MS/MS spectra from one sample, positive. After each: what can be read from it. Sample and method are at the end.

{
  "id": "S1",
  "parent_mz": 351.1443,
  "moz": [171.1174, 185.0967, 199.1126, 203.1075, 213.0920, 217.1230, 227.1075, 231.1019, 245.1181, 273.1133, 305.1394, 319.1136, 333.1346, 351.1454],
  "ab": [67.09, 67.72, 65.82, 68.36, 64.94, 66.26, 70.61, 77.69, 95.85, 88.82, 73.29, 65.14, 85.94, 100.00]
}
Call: Ion formula probably C18H23O7+. Elutes at 386 s.
Peak formulas, by exact mass: 171.1174: C13H15+ loss of C5H8O7; 185.0967: C13H13O+ loss of C5H10O6; 199.1126: C14H15O+ loss of C4H8O6; 203.1075: C13H15O2+ loss of C5H8O5; 213.0920: C14H13O2+ loss of C4H10O5; 217.1230: C14H17O2+ loss of C4H6O5; 227.1075: C15H15O2+ loss of C3H8O5; 245.1181: C15H17O3+ loss of C3H6O4; 273.1133: C16H17O4+ loss of C2H6O3; 351.1454: precursor

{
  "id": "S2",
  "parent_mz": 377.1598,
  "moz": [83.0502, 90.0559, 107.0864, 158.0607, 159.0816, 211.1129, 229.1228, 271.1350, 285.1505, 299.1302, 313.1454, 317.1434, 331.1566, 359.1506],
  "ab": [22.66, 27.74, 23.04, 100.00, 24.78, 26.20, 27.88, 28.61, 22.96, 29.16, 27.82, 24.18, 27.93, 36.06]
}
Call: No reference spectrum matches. No confident formula. Mass differences fit CH2O2 to 331.1566, CH2O2 + H2O to 313.1454. Low-mass fragments fit 107.0864 C8H11+, 90.0559 C3H8NO2+, 83.0502 C5H7O+. Elutes at 366 s.

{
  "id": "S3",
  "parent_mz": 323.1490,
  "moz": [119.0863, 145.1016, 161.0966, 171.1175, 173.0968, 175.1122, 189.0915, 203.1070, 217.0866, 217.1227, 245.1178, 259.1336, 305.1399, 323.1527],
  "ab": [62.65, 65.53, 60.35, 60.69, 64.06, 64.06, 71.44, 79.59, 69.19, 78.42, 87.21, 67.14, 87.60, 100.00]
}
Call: Ion C17H23O6+, likely [M+H]+ of C17H22O6; structure open. Elutes at 374 s.
Peak formulas, by exact mass: 119.0863: C9H11+; 161.0966: C11H13O+ loss of C6H10O5; 171.1175: C13H15+ loss of C4H8O6; 173.0968: C12H13O+ loss of C5H10O5; 175.1122: C12H15O+ loss of C5H8O5; 189.0915: C12H13O2+ loss of C5H10O4; 217.0866: C13H13O3+ loss of C4H10O3; 305.1399: C17H21O5+ loss of H2O; 323.1527: precursor

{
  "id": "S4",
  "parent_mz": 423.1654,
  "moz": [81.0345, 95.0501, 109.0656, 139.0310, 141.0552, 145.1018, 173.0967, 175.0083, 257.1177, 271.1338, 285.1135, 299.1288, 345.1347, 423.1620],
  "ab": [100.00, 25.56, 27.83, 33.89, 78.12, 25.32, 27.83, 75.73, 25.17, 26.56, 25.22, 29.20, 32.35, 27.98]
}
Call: Ion C21H27O9+, likely [M+H]+ of C21H26O9; structure open. Elutes at 387 s.
Peak formulas, by exact mass: 81.0345: C5H5O+; 95.0501: C6H7O+; 109.0656: C7H9O+; 141.0552: C7H9O3+; 173.0967: C12H13O+; 285.1135: C17H17O4+ loss of C4H10O5; 345.1347: C19H21O6+ loss of C2H6O3

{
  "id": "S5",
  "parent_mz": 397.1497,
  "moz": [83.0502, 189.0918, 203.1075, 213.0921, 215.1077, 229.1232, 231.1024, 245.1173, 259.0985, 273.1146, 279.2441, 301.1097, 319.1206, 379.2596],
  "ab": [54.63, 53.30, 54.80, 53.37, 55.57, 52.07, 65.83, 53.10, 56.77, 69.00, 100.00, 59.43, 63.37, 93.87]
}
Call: Ion C19H25O9+, likely [M+H]+ of C19H24O9; structure open. Elutes at 350 s.
Peak formulas, by exact mass: 83.0502: C5H7O+; 189.0918: C12H13O2+; 203.1075: C13H15O2+ loss of C6H10O7; 213.0921: C14H13O2+ loss of C5H12O7; 215.1077: C14H15O2+ loss of C5H10O7; 229.1232: C15H17O2+ loss of C4H8O7; 231.1024: C14H15O3+ loss of C5H10O6; 259.0985: C15H15O4+ loss of C4H10O5; 273.1146: C16H17O4+ loss of C3H8O5; 301.1097: C17H17O5+ loss of C2H8O4; 319.1206: C17H19O6+ loss of C2H6O3

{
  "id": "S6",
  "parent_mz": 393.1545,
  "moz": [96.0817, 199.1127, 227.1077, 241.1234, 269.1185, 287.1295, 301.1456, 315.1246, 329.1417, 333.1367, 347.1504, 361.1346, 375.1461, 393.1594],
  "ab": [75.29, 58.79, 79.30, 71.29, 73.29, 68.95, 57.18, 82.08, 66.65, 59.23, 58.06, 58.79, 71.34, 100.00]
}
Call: Ion C20H25O8+, likely [M+H]+ of C20H24O8; structure open. Elutes at 372 s.
Peak formulas, by exact mass: 199.1127: C14H15O+ loss of C6H10O7; 227.1077: C15H15O2+ loss of C5H10O6; 241.1234: C16H17O2+ loss of C4H8O6; 269.1185: C17H17O3+ loss of C3H8O5; 287.1295: C17H19O4+ loss of C3H6O4; 301.1456: C18H21O4+ loss of C2H4O4; 315.1246: C18H19O5+ loss of C2H6O3; 329.1417: C19H21O5+ loss of CH2O2 + H2O; 333.1367: C18H21O6+ loss of C2H4O2; 347.1504: C19H23O6+ loss of CH2O2; 375.1461: C20H23O7+ loss of H2O; 393.1594: precursor

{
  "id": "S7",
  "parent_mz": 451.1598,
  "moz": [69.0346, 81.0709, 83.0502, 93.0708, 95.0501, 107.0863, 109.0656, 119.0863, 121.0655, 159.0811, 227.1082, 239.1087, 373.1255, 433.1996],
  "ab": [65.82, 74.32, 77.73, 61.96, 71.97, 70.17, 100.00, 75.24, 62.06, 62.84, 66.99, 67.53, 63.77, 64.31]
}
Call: Ion C22H27O10+, likely [M+H]+ of C22H26O10; structure open. Elutes at 374 s.
Peak formulas, by exact mass: 69.0346: C4H5O+; 81.0709: C6H9+; 83.0502: C5H7O+; 93.0708: C7H9+; 95.0501: C6H7O+; 107.0863: C8H11+; 109.0656: C7H9O+; 119.0863: C9H11+; 121.0655: C8H9O+; 159.0811: C11H11O+; 227.1082: C15H15O2+; 239.1087: C16H15O2+

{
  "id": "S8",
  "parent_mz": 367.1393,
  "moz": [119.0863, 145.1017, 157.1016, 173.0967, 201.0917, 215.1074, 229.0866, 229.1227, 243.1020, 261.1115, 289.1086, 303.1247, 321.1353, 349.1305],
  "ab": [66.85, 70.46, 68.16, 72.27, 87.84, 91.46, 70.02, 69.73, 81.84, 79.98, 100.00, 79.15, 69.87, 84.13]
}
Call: Ion C18H23O8+, likely [M+H]+ of C18H22O8; structure open. Elutes at 342 s.
Peak formulas, by exact mass: 119.0863: C9H11+; 157.1016: C12H13+; 173.0967: C12H13O+ loss of C6H10O7; 201.0917: C13H13O2+ loss of C5H10O6; 215.1074: C14H15O2+ loss of C4H8O6; 229.0866: C14H13O3+ loss of C4H10O5; 289.1086: C16H17O5+ loss of C2H6O3; 303.1247: C17H19O5+ loss of CH2O2 + H2O; 321.1353: C17H21O6+ loss of CH2O2; 349.1305: C18H21O7+ loss of H2O

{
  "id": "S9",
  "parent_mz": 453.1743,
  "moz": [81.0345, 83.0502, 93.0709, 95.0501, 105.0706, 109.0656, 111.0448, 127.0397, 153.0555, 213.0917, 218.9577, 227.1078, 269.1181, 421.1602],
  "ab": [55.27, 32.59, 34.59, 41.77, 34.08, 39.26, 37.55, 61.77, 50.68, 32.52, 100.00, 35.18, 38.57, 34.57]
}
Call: Ion C22H29O10+, likely [M+H]+ of C22H28O10; structure open. Elutes at 331 s.
Peak formulas, by exact mass: 81.0345: C5H5O+; 83.0502: C5H7O+; 93.0709: C7H9+; 95.0501: C6H7O+; 105.0706: C8H9+; 109.0656: C7H9O+; 111.0448: C6H7O2+; 127.0397: C6H7O3+; 153.0555: C8H9O3+; 213.0917: C14H13O2+; 227.1078: C15H15O2+

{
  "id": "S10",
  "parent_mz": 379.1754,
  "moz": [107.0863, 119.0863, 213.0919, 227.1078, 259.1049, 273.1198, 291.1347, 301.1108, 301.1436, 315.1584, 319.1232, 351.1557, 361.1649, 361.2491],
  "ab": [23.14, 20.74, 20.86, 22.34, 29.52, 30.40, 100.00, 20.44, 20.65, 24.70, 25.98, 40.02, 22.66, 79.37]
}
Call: Ion C20H27O7+, likely [M+H]+ of C20H26O7; structure open. Elutes at 390 s.

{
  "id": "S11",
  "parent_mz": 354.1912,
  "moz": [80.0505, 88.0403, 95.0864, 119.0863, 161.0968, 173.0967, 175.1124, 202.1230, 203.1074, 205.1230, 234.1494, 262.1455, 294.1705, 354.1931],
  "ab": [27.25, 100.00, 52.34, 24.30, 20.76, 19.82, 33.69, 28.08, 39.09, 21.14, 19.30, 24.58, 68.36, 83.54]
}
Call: Ion C18H28NO6+, likely [M+H]+ of C18H27NO6; structure open. Elutes at 356 s.
Peak formulas, by exact mass: 80.0505: C5H6N+; 88.0403: C3H6NO2+; 95.0864: C7H11+; 119.0863: C9H11+; 161.0968: C11H13O+ loss of C7H15NO5; 173.0967: C12H13O+ loss of C6H15NO5; 175.1124: C12H15O+ loss of C6H13NO5; 203.1074: C13H15O2+ loss of C5H13NO4; 205.1230: C13H17O2+ loss of C5H11NO4; 262.1455: C15H20NO3+ loss of C3H8O3; 354.1931: precursor

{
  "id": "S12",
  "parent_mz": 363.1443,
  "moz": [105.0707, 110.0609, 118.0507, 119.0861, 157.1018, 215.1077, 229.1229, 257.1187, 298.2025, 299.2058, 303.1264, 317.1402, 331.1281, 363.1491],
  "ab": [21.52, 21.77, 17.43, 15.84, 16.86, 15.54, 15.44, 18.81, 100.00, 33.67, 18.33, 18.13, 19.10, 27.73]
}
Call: Ion C19H23O7+, likely [M+H]+ of C19H22O7; structure open. Elutes at 359 s.
Structure candidates for C19H22O7 [M+H]+, most likely first: Nagilactone C, CC(C)c1oc(=O)cc2c1C(O)C1OC(=O)C3(C)C(O)C4OC4C2(C)C13 (0.14); other (0.86)
Peak formulas, by exact mass: 105.0707: C8H9+; 119.0861: C9H11+; 157.1018: C12H13+; 215.1077: C14H15O2+ loss of C5H8O5; 257.1187: C16H17O3+ loss of C3H6O4; 317.1402: C18H21O5+ loss of CH2O2; 363.1491: precursor

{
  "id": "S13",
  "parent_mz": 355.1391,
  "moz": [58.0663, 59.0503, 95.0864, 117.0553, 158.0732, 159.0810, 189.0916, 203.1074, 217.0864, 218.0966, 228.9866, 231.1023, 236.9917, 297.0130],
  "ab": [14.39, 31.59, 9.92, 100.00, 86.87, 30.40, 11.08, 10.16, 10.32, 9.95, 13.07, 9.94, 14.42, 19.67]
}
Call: Ion C17H23O8+, likely [M+H]+ of C17H22O8; structure open. A better scan would help confirm this. Elutes at 333 s.
Peak formulas, by exact mass: 59.0503: C3H7O+; 95.0864: C7H11+; 117.0553: C5H9O3+; 158.0732: C11H10O+•; 159.0810: C11H11O+ loss of C6H12O7; 189.0916: C12H13O2+ loss of C5H10O6; 203.1074: C13H15O2+ loss of C4H8O6; 231.1023: C14H15O3+ loss of C3H8O5

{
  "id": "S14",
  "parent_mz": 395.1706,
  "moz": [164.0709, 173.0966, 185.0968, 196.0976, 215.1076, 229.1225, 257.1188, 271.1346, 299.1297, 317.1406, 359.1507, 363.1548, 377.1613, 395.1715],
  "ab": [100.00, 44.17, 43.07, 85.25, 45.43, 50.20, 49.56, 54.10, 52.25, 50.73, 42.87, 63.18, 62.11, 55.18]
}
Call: Ion C20H27O8+, likely [M+H]+ of C20H26O8; structure open. Elutes at 382 s.
Peak formulas, by exact mass: 173.0966: C12H13O+; 185.0968: C13H13O+; 215.1076: C14H15O2+ loss of C6H12O6; 257.1188: C16H17O3+ loss of C4H10O5; 271.1346: C17H19O3+ loss of C3H8O5; 299.1297: C18H19O4+ loss of C2H8O4; 317.1406: C18H21O5+ loss of C2H6O3; 359.1507: C20H23O6+ loss of 2 H2O; 377.1613: C20H25O7+ loss of H2O; 395.1715: precursor

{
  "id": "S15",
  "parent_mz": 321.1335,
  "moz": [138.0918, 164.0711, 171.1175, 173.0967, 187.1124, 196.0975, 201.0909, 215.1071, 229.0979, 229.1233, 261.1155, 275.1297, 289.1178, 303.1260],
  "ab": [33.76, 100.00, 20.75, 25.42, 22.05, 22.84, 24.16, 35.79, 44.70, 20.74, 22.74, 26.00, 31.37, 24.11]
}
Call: Ion C17H21O6+, likely [M+H]+ of C17H20O6; structure open. Elutes at 351 s.

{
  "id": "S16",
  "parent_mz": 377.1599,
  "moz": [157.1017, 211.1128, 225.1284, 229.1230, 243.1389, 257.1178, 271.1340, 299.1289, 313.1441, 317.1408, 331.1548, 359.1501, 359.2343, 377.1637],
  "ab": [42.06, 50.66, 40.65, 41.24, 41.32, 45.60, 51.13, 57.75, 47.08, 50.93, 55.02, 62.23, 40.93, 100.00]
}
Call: The ion is C20H25O7+. Elutes at 379 s.
Peak formulas, by exact mass: 157.1017: C12H13+; 211.1128: C15H15O+ loss of C5H10O6; 225.1284: C16H17O+ loss of C4H8O6; 229.1230: C15H17O2+ loss of C5H8O5; 243.1389: C16H19O2+ loss of C4H6O5; 271.1340: C17H19O3+ loss of C3H6O4; 299.1289: C18H19O4+ loss of C2H6O3; 317.1408: C18H21O5+ loss of C2H4O2; 377.1637: precursor

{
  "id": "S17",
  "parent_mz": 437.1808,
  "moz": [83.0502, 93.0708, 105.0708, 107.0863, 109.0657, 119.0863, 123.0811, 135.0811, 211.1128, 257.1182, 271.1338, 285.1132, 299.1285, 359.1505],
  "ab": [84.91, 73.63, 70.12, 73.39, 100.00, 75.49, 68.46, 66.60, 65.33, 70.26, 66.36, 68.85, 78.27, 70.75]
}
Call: Ion C22H29O9+, likely [M+H]+ of C22H28O9; structure open. Elutes at 377 s.
Peak formulas, by exact mass: 83.0502: C5H7O+; 93.0708: C7H9+; 105.0708: C8H9+; 107.0863: C8H11+; 109.0657: C7H9O+; 119.0863: C9H11+; 211.1128: C15H15O+; 257.1182: C16H17O3+ loss of C6H12O6; 285.1132: C17H17O4+ loss of C5H12O5; 359.1505: C20H23O6+ loss of C2H6O3

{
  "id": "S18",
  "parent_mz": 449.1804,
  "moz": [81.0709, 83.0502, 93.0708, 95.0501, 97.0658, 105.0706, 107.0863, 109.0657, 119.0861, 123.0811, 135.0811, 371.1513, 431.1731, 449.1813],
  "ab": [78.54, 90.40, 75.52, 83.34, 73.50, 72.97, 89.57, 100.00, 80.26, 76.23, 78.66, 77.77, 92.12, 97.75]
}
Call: Ion C23H29O9+, likely [M+H]+ of C23H28O9; structure open. Elutes at 363 s.
Peak formulas, by exact mass: 81.0709: C6H9+; 83.0502: C5H7O+; 93.0708: C7H9+; 95.0501: C6H7O+; 97.0658: C6H9O+; 105.0706: C8H9+; 107.0863: C8H11+; 109.0657: C7H9O+; 119.0861: C9H11+; 371.1513: C21H23O6+ loss of C2H6O3; 431.1731: C23H27O8+ loss of H2O; 449.1813: precursor

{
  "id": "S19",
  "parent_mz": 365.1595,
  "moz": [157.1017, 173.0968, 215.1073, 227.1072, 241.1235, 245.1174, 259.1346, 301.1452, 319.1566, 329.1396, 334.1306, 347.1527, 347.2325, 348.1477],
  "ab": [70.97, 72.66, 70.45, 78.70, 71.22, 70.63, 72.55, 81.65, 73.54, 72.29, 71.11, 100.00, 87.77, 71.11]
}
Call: Ion C19H25O7+, likely [M+H]+ of C19H24O7; structure open. Elutes at 342 s.
Peak formulas, by exact mass: 157.1017: C12H13+; 173.0968: C12H13O+ loss of C7H12O6; 215.1073: C14H15O2+ loss of C5H10O5; 241.1235: C16H17O2+ loss of C3H8O5; 259.1346: C16H19O3+ loss of C3H6O4; 301.1452: C18H21O4+ loss of CH2O2 + H2O; 319.1566: C18H23O5+ loss of CH2O2

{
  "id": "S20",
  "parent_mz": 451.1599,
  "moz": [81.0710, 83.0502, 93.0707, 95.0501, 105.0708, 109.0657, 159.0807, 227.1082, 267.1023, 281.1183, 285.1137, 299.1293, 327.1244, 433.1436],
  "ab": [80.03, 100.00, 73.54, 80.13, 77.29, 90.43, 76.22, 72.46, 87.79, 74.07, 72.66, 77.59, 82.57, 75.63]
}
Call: Ion C22H27O10+, likely [M+H]+ of C22H26O10; structure open. Elutes at 350 s.
Peak formulas, by exact mass: 81.0710: C6H9+; 83.0502: C5H7O+; 93.0707: C7H9+; 95.0501: C6H7O+; 105.0708: C8H9+; 109.0657: C7H9O+; 159.0807: C11H11O+; 227.1082: C15H15O2+; 281.1183: C18H17O3+ loss of C4H10O7; 285.1137: C17H17O4+ loss of C5H10O6; 299.1293: C18H19O4+ loss of C4H8O6; 327.1244: C19H19O5+ loss of C3H8O5

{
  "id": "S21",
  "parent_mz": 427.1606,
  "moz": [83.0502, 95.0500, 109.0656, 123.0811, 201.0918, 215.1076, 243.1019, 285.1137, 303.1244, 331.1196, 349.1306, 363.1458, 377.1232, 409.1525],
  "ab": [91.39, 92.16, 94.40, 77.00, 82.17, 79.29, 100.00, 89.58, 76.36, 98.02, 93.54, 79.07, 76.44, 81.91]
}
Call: Ion C20H27O10+, likely [M+H]+ of C20H26O10; structure open. Elutes at 337 s.
Peak formulas, by exact mass: 83.0502: C5H7O+; 95.0500: C6H7O+; 109.0656: C7H9O+; 201.0918: C13H13O2+; 215.1076: C14H15O2+; 285.1137: C17H17O4+ loss of C3H10O6; 303.1244: C17H19O5+ loss of C3H8O5; 331.1196: C18H19O6+ loss of C2H8O4; 349.1306: C18H21O7+ loss of C2H6O3; 363.1458: C19H23O7+ loss of CH2O2 + H2O; 409.1525: C20H25O9+ loss of H2O

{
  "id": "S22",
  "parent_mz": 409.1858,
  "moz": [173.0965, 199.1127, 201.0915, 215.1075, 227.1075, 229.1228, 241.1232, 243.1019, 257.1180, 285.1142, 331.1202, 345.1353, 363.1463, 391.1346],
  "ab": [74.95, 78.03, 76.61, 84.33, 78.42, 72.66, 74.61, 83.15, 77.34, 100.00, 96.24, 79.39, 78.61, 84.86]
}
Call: Ion C21H29O8+, likely [M+H]+ of C21H28O8; structure open. Elutes at 351 s.
Peak formulas, by exact mass: 173.0965: C12H13O+; 199.1127: C14H15O+; 201.0915: C13H13O2+; 215.1075: C14H15O2+ loss of C7H14O6; 227.1075: C15H15O2+ loss of C6H14O6; 241.1232: C16H17O2+ loss of C5H12O6; 331.1202: C18H19O6+ loss of C3H10O2; 345.1353: C19H21O6+ loss of C2H8O2; 363.1463: C19H23O7+ loss of C2H6O

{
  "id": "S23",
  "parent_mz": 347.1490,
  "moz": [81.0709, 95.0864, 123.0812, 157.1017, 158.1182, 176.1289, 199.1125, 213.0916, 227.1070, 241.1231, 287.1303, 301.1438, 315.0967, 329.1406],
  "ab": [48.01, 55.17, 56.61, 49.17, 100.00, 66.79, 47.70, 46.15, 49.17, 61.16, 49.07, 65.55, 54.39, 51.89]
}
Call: Ion C19H23O6+, likely [M+H]+ of C19H22O6; structure open. Elutes at 335 s.
Peak formulas, by exact mass: 81.0709: C6H9+; 95.0864: C7H11+; 157.1017: C12H13+ loss of C7H10O6; 199.1125: C14H15O+ loss of C5H8O5; 213.0916: C14H13O2+ loss of C5H10O4; 241.1231: C16H17O2+ loss of C3H6O4; 287.1303: C17H19O4+ loss of C2H4O2; 329.1406: C19H21O5+ loss of H2O

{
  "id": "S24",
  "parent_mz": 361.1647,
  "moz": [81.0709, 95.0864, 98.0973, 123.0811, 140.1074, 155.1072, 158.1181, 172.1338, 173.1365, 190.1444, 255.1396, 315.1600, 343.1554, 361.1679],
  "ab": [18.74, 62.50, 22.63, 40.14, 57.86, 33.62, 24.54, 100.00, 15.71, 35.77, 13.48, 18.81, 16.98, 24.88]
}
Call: Ion C20H25O6+, likely [M+H]+ of C20H24O6; structure open. Elutes at 384 s.

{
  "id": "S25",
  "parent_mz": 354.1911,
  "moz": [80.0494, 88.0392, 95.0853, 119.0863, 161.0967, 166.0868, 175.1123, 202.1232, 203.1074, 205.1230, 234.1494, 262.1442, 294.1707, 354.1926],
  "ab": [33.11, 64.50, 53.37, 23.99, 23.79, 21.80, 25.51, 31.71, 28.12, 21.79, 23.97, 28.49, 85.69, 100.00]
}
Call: Ion C18H28NO6+, likely [M+H]+ of C18H27NO6; structure open. Elutes at 334 s.
Peak formulas, by exact mass: 80.0494: C5H6N+; 88.0392: C3H6NO2+; 95.0853: C7H11+; 119.0863: C9H11+; 161.0967: C11H13O+ loss of C7H15NO5; 166.0868: C9H12NO2+ loss of C9H16O4; 175.1123: C12H15O+ loss of C6H13NO5; 202.1232: C13H16NO+ loss of C5H12O5; 203.1074: C13H15O2+ loss of C5H13NO4; 205.1230: C13H17O2+ loss of C5H11NO4; 354.1926: precursor

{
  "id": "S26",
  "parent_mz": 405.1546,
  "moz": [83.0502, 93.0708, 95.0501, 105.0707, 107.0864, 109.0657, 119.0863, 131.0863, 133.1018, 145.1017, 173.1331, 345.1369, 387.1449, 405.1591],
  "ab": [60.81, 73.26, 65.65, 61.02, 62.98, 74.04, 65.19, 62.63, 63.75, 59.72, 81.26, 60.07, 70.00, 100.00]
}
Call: Ion C21H25O8+, likely [M+H]+ of C21H24O8; structure open. Elutes at 358 s.
Peak formulas, by exact mass: 83.0502: C5H7O+; 93.0708: C7H9+; 95.0501: C6H7O+; 105.0707: C8H9+; 107.0864: C8H11+; 109.0657: C7H9O+; 119.0863: C9H11+; 131.0863: C10H11+; 173.1331: C13H17+; 405.1591: precursor

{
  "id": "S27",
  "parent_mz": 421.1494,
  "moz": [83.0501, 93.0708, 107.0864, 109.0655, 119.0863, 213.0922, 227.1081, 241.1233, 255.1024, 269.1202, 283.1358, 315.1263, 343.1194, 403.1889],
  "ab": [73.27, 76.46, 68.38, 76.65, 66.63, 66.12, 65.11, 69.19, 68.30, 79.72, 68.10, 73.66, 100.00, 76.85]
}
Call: Ion C21H25O9+, likely [M+H]+ of C21H24O9; structure open. Elutes at 358 s.
Peak formulas, by exact mass: 83.0501: C5H7O+; 93.0708: C7H9+; 107.0864: C8H11+; 109.0655: C7H9O+; 119.0863: C9H11+; 213.0922: C14H13O2+; 227.1081: C15H15O2+ loss of C6H10O7; 241.1233: C16H17O2+ loss of C5H8O7; 283.1358: C18H19O3+ loss of C3H6O6; 343.1194: C19H19O6+ loss of C2H6O3

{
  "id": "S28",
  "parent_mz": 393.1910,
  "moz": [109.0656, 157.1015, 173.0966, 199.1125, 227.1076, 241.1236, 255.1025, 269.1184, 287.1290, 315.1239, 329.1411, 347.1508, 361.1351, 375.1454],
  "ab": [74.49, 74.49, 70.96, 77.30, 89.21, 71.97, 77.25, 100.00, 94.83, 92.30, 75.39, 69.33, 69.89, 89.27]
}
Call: Ion C21H29O7+, likely [M+H]+ of C21H28O7; structure open. Elutes at 376 s.
Peak formulas, by exact mass: 109.0656: C7H9O+; 157.1015: C12H13+; 173.0966: C12H13O+; 199.1125: C14H15O+ loss of C7H14O6; 227.1076: C15H15O2+ loss of C6H14O5; 241.1236: C16H17O2+ loss of C5H12O5; 287.1290: C17H19O4+ loss of C4H10O3; 329.1411: C19H21O5+ loss of C2H8O2; 347.1508: C19H23O6+ loss of C2H6O

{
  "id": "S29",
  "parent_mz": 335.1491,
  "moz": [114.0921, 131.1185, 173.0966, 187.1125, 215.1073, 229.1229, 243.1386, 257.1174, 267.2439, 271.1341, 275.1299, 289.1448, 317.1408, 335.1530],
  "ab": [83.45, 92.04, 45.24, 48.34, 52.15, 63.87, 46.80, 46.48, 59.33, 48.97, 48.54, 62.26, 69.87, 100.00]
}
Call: Ion formula probably C18H23O6+. Elutes at 379 s.
Peak formulas, by exact mass: 173.0966: C12H13O+ loss of C6H10O5; 187.1125: C13H15O+ loss of C5H8O5; 215.1073: C14H15O2+ loss of C4H8O4; 271.1341: C17H19O3+ loss of CH2O2 + H2O; 275.1299: C16H19O4+ loss of C2H4O2; 289.1448: C17H21O4+ loss of CH2O2; 317.1408: C18H21O5+ loss of H2O; 335.1530: precursor

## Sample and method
Source given for the study: environmental samples
Material: algae extract 5% in marine DOM
Extract: PPL solid-phase extraction
Method: laboratory 12
Dataset: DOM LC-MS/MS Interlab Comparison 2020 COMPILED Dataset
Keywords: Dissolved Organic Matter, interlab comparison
